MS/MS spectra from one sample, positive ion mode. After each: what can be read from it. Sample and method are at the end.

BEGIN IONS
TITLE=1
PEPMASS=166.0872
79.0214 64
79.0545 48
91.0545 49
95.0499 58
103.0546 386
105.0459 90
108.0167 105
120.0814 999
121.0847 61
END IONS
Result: Likely Phenylalanine, NC(Cc1ccccc1)C(=O)O or a close isomer (C9H11NO2, [M+H]+). Likely class: Carboxylic acids and derivatives. Confidence 0.73. It comes off at 0.4 min.
Peak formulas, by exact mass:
  m/z 79.0545 C6H7+ (loss of C3H5NO2)
  m/z 91.0545 C7H7+ (loss of C2H5NO2)
  m/z 95.0499 C6H7O+ (loss of C3H5NO)
  m/z 103.0546 C8H7+ (loss of CH5NO2)
  m/z 120.0814 C8H10N+ (loss of CH2O2)
Ranked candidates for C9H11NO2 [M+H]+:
  Phenylalanine, NC(Cc1ccccc1)C(=O)O 46%
  something else 54%

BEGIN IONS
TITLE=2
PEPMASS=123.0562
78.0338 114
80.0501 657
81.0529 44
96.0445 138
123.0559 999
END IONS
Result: [M+H]+ of C6H6N2O, probably Nicotinamide, NC(=O)c1cccnc1. Confidence 0.90. It comes off at 1.0 min.
Peak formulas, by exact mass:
  m/z 78.0338 C5H4N+ (loss of CH3NO)
  m/z 80.0501 C5H6N+ (loss of HNCO)
  m/z 96.0445 C5H6NO+ (loss of HCN)
  m/z 123.0559 precursor
Ranked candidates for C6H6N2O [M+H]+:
  Nicotinamide, NC(=O)c1cccnc1 90%
  something else 10%

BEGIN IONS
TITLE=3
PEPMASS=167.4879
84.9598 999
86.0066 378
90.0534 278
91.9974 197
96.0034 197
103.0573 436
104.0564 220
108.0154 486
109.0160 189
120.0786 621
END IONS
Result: No confident match or formula. It comes off at 1.8 min.

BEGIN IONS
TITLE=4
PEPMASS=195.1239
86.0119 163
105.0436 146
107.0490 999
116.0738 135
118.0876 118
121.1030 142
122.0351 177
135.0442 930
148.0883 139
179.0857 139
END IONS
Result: By mass alone: 121.1030 C9H13+, 118.0876 C5H12NO2+. It comes off at 2.3 min.

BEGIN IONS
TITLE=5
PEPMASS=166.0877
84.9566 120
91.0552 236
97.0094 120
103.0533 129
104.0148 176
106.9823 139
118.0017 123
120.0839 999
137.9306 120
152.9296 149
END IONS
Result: C9H12NO2+; most likely C9H11NO2 as [M+H]+. No structure assigned. It comes off at 2.3 min.

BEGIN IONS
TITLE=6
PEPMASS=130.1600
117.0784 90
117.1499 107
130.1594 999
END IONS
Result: The ion is C8H20N+. This scan alone may not settle the call. It comes off at 2.4 min.

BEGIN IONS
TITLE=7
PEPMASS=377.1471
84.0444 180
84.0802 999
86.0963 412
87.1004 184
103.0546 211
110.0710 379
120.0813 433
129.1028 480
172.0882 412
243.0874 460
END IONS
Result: [M+H]+ of C17H20N4O6; best candidate, uncertain: Riboflavin, Cc1cc2nc3c(=O)[nH]c(=O)nc-3n(CC(O)C(O)C(O)CO)c2cc1C. Confidence 0.58. It comes off at 2.4 min.
Peak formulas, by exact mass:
  m/z 84.0444 C4H6NO+
  m/z 84.0802 C5H10N+
  m/z 86.0963 C5H12N+
  m/z 103.0546 C8H7+
  m/z 110.0710 C5H8N3+
  m/z 120.0813 C8H10N+
  m/z 129.1028 C6H13N2O+
  m/z 172.0882 C10H10N3+
Ranked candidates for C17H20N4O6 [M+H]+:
  Riboflavin, Cc1cc2nc3c(=O)[nH]c(=O)nc-3n(CC(O)C(O)C(O)CO)c2cc1C 58%
  Cc1ccc2c(nc3c(=O)[nH]c(=O)nc-3n2CC(O)C(O)C(O)CO)c1C 11%
  something else 31%

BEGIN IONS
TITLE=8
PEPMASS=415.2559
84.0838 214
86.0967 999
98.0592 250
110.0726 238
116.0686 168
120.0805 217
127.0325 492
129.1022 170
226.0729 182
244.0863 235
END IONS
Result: By mass alone: 86.0967 C5H12N+. It comes off at 2.4 min.

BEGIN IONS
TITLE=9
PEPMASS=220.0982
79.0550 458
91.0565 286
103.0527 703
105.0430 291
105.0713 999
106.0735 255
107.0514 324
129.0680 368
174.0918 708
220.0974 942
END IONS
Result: Best ion formula, uncertain: C12H14NO3+. This scan alone may not settle the call. Confidence 0.81. It comes off at 2.5 min.
Peak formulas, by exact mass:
  m/z 79.0550 C6H7+
  m/z 105.0713 C8H9+
  m/z 174.0918 C11H12NO+ (loss of CH2O2)
  m/z 220.0974 precursor

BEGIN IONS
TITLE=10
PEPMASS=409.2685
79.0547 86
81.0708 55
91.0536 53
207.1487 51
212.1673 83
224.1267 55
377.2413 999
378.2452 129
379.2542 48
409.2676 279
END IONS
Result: Losses from the precursor: CH4O to 377.2413. By mass alone: 81.0708 C6H9+. It comes off at 2.8 min.

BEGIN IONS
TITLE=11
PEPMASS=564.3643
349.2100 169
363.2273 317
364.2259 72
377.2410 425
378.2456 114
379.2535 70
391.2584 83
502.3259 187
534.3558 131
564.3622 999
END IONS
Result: Losses from the precursor: CH2O to 534.3558. It comes off at 2.8 min.

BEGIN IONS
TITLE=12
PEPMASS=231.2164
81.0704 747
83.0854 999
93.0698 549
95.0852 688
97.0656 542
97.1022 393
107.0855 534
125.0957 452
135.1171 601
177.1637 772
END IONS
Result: Not annotated. It comes off at 2.9 min.

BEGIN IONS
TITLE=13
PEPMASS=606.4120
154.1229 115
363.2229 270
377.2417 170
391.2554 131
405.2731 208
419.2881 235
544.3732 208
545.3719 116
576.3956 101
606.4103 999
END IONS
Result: Unknown. It comes off at 3.1 min.

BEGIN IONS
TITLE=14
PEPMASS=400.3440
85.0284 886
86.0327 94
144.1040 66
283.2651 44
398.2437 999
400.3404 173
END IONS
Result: The ion is C23H46NO4+. It comes off at 3.9 min.

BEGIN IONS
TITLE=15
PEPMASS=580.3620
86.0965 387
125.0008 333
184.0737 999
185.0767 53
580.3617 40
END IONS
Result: C28H55NO9P+; most likely C28H54NO9P as [M+H]+. No structure assigned. Likely class: Glycerophospholipids. Confidence 0.93. It comes off at 4.0 min.
Peak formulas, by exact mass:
  m/z 86.0965 C5H12N+
  m/z 125.0008 C2H6O4P+
  m/z 184.0737 C5H15NO4P+
  m/z 580.3617 precursor

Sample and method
Organism: Mus musculus
Instrument: maXis
Material: footpad tissue
Dataset: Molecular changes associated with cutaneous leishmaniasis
